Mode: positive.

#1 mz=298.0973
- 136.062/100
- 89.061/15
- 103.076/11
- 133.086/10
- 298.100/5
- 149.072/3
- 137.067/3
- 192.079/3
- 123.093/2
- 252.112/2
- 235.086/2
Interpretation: Tentatively 5'-methylthioadenosine, CSCC1OC(n2cnc3c(N)ncnc32)C(O)C1O (C11H15N5O3S, [M+H]+). A better scan would help confirm this. Retention time: 1.1 min.
Peak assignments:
298.100 C11H16N5O3S+ precursor
136.062 C5H6N5+
103.076 C5H11O2+
Structure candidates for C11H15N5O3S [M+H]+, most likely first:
5'-methylthioadenosine, CSCC1OC(n2cnc3c(N)ncnc32)C(O)C1O (68%)
other (32%)

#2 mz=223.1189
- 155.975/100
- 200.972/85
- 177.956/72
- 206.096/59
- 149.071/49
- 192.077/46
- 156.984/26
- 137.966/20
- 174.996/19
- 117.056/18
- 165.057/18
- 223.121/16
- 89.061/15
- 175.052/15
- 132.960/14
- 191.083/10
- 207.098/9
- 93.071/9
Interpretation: Composition C9H19O6+; not identified further. A better scan would help confirm this. Some main peaks are unassigned, so the spectrum may be mixed. Retention time: 1.1 min.

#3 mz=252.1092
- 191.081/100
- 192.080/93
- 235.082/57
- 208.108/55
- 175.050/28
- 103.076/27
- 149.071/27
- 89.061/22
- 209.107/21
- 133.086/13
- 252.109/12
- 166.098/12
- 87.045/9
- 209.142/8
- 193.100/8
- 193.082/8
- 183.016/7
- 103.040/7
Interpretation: Likely formula C10H13N5O3 ([M+H]+, ion C10H14N5O3+). Retention time: 1.1 min.
Peak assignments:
252.109 C10H14N5O3+ precursor
235.082 C10H11N4O3+ loss of NH3
192.080 C9H10N3O2+ loss of CH4N2O
175.050 C9H7N2O2+ loss of CH7N3O
166.098 C8H12N3O+ loss of C2H2N2O2
149.071 C8H9N2O+
103.076 C5H11O2+
103.040 C4H7O3+
89.061 C4H9O2+
87.045 C4H7O2+

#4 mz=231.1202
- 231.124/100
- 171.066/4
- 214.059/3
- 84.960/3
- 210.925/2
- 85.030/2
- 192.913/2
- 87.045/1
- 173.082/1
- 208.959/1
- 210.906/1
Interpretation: Best ion formula, uncertain: C9H20NaO5+. A better scan would help confirm this. Retention time: 1.1 min.

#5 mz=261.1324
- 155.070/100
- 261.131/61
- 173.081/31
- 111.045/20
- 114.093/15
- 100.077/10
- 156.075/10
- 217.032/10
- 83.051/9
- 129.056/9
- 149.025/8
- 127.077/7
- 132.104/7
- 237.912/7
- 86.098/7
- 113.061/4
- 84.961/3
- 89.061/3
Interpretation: Likely magnesium adduct ion: MgC12H19N3O2+. Retention time: 1.2 min.

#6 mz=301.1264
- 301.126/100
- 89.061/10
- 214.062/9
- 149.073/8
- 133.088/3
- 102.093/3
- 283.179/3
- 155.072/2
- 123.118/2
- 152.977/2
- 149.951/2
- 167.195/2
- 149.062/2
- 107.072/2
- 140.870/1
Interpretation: Likely formula C13H18N4O3 ([M+Na]+, ion C13H18N4NaO3+). Another ion of the same compound would help confirm this. Retention time: 1.2 min.
Peak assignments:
301.126 C13H18N4NaO3+ precursor
149.073 C8H9N2O+
123.118 C9H15+
107.072 C4H11O3+
102.093 C5H12NO+

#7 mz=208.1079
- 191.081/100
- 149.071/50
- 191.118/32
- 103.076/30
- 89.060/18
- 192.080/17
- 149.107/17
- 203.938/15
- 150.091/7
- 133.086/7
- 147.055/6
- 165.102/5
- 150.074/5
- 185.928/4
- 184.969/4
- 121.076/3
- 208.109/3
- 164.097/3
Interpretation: Best ion formula, uncertain: C10H14N3O2+. Retention time: 1.2 min.
Peak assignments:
208.109 C10H14N3O2+ precursor
191.081 C10H11N2O2+ loss of NH3
165.102 C9H13N2O+ loss of HNCO
150.091 C9H12NO+ loss of CH2N2O
149.107 C9H13N2+ loss of CHNO2
149.071 C8H9N2O+ loss of C2H5NO
147.055 C8H7N2O+ loss of C2H7NO
103.076 C5H11O2+

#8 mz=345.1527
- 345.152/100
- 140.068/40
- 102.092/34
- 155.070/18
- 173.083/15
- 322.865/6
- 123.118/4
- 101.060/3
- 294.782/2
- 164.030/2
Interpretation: Best ion formula, uncertain: C14H26NaO8+. Another ion of the same compound would help confirm this. Retention time: 1.2 min.

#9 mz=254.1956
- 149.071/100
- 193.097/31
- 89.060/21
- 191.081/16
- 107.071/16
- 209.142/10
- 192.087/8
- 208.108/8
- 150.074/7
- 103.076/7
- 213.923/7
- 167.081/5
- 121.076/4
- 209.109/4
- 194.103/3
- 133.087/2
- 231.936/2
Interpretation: Best ion formula, uncertain: C11H28NO5+. A better scan would help confirm this. Some main peaks are unassigned, so the spectrum may be mixed. Retention time: 1.2 min.

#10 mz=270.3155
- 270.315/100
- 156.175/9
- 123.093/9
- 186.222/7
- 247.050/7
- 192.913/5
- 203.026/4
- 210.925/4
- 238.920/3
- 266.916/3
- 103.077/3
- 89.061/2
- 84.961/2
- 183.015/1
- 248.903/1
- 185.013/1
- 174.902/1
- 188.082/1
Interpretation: Best ion formula, uncertain: C18H40N+. A better scan would help confirm this. Retention time: 1.3 min.

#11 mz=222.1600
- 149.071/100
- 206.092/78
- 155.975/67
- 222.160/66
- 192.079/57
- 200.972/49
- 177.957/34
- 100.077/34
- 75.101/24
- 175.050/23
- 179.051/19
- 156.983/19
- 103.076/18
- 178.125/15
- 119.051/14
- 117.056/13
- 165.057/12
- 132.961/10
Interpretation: Likely formula C12H19N3O ([M+H]+, ion C12H20N3O+). Some main peaks are unassigned, so the spectrum may be mixed. Retention time: 1.3 min.

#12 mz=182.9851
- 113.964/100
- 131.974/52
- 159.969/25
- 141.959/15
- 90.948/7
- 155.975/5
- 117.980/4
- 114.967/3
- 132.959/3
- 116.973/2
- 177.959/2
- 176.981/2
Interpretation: Reads as inorganic or metal-containing ion. Retention time: 1.3 min.

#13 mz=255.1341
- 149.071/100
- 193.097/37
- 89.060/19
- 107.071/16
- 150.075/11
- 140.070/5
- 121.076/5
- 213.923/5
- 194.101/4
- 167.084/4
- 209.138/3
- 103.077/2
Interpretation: [M+H]+ of C12H18N2O4; a weak lead is Cc1ccc(NC(=O)OCCOCCO)cc1N or something close to it. Retention time: 1.3 min.
Peak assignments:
193.097 C10H13N2O2+ loss of C2H6O2
149.071 C8H9N2O+
140.070 C7H10NO2+
121.076 C7H9N2+
107.071 C4H11O3+
89.060 C4H9O2+
Structure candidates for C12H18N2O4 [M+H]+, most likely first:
Cc1ccc(NC(=O)OCCOCCO)cc1N (39%)
Cc1ccc(N)cc1NC(=O)OCCOCCO (21%)
Cc1c(N)cccc1NC(=O)OCCOCCO (15%)
other (25%)

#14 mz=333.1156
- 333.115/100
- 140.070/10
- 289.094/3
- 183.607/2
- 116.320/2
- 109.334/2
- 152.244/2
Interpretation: Best ion formula, uncertain: C12H22NaO9+. A better scan would help confirm this. Retention time: 1.4 min.

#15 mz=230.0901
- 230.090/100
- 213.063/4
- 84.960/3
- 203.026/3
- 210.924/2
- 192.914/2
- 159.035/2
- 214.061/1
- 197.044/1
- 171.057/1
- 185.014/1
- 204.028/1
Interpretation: Composition C10H13N3NaO2+; not identified further. Another ion of the same compound would help confirm this. Retention time: 1.4 min.

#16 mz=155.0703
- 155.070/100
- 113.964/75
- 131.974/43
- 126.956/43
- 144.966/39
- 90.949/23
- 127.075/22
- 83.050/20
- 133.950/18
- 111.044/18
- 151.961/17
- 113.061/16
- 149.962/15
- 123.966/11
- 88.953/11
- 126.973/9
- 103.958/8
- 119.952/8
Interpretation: Best ion formula, uncertain: C8H11O3+. May be an in-source fragment. Some main peaks are unassigned, so the spectrum may be mixed. Retention time: 1.4 min.

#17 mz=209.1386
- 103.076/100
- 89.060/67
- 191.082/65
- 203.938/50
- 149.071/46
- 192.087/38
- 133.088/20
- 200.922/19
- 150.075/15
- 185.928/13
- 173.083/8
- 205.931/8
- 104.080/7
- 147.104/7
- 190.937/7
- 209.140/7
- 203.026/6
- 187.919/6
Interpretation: [M+H]+ of C9H20O5; a weak lead is COCCOCCOCCOCCO or something close to it. Some main peaks are unassigned, so the spectrum may be mixed. Retention time: 1.4 min.

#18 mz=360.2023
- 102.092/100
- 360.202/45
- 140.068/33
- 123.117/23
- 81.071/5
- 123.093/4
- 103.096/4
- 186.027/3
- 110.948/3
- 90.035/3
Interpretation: Likely formula C17H29NO7 ([M+H]+, ion C17H30NO7+). Retention time: 1.4 min.
Peak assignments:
360.202 C17H30NO7+ precursor
123.117 C9H15+
102.092 C5H12NO+
81.071 C6H9+
Structure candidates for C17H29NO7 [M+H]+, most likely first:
CC1(C)CC(OC(=O)CC(CC(=O)O)C(=O)O)CC(C)(C)N1CCO (in silico) (13%)
other (87%)

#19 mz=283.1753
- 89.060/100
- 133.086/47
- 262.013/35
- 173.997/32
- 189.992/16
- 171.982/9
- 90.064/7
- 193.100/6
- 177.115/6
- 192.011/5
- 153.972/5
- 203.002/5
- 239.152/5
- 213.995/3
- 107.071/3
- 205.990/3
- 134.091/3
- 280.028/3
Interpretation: Tentatively Hexaethylene glycol, OCCOCCOCCOCCOCCOCCO (C12H26O7, [M+H]+). Retention time: 1.4 min.
Peak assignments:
239.152 C10H23O6+ loss of C2H4O
89.060 C4H9O2+
Structure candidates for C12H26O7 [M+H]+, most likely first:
Hexaethylene glycol, OCCOCCOCCOCCOCCOCCO (69%)
other (31%)

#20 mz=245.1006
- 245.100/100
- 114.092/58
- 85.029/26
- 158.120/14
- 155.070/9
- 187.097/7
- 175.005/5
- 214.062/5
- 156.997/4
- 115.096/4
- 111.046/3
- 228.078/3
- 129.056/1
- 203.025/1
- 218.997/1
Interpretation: Best ion formula, uncertain: C10H14N4NaO2+. A better scan would help confirm this. Retention time: 1.4 min.
Peak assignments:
245.100 C10H14N4NaO2+ precursor
114.092 C6H12NO+
111.046 C6H7O2+
85.029 C4H5O2+

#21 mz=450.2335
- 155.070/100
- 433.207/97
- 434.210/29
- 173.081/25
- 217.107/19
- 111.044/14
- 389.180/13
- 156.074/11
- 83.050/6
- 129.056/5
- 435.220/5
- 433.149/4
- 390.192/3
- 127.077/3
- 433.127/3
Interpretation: Likely 1,4,7,14,17,20-hexaoxacyclohexacosane-8,13,21,26-tetrone, O=C1CCCCC(=O)OCCOCCOC(=O)CCCCC(=O)OCCOCCO1 (C20H32O10, [M+NH4]+). Retention time: 1.4 min.
Peak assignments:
433.207 C20H33O10+ loss of NH3
389.180 C18H29O9+ loss of C2H7NO
217.107 C10H17O5+
129.056 C6H9O3+
111.044 C6H7O2+
83.050 C5H7O+
Structure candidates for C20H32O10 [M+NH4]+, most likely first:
1,4,7,14,17,20-hexaoxacyclohexacosane-8,13,21,26-tetrone, O=C1CCCCC(=O)OCCOCCOC(=O)CCCCC(=O)OCCOCCO1 (74%)
other (26%)

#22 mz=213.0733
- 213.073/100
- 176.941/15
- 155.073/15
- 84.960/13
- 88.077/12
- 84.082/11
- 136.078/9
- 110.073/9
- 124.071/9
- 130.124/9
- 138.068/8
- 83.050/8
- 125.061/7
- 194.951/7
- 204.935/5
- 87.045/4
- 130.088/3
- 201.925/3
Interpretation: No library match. No confident formula. Fragments with one fitting formula: 87.045 C4H7O2+. Retention time: 1.4 min.

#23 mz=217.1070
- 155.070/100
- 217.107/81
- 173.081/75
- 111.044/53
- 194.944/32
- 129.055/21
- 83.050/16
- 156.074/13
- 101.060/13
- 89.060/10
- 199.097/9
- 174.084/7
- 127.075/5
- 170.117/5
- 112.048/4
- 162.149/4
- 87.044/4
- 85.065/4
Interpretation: Best ion formula, uncertain: C10H17O5+. Retention time: 1.5 min.
Peak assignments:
217.107 C10H17O5+ precursor
199.097 C10H15O4+ loss of H2O
129.055 C6H9O3+ loss of C4H8O2
127.075 C7H11O2+ loss of C3H6O3
111.044 C6H7O2+
101.060 C5H9O2+
89.060 C4H9O2+
87.044 C4H7O2+
83.050 C5H7O+

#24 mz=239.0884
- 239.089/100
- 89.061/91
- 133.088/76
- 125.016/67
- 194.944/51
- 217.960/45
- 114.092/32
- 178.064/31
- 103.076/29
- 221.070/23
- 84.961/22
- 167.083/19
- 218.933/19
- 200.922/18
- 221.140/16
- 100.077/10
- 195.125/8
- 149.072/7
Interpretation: Best ion formula, uncertain: C10H16NaO5+. Another ion of the same compound would help confirm this. Some main peaks are unassigned, so the spectrum may be mixed. Retention time: 1.5 min.

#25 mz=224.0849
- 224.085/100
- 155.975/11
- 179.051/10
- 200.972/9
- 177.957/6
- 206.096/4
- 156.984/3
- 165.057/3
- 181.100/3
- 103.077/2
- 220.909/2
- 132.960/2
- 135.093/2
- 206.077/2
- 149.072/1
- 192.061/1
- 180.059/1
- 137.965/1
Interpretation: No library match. No confident formula. Neutral losses: CH4O to 192.061. Retention time: 1.5 min.

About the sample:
Sample origin: Homo sapiens
Instrument: Q Exactive
Preparation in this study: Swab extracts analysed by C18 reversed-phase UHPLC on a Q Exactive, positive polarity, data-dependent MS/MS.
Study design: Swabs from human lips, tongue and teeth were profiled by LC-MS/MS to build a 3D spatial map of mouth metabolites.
Method: C18 RP-UHPLC, Q Exactive, positive mode
Material: mouth swab
Project: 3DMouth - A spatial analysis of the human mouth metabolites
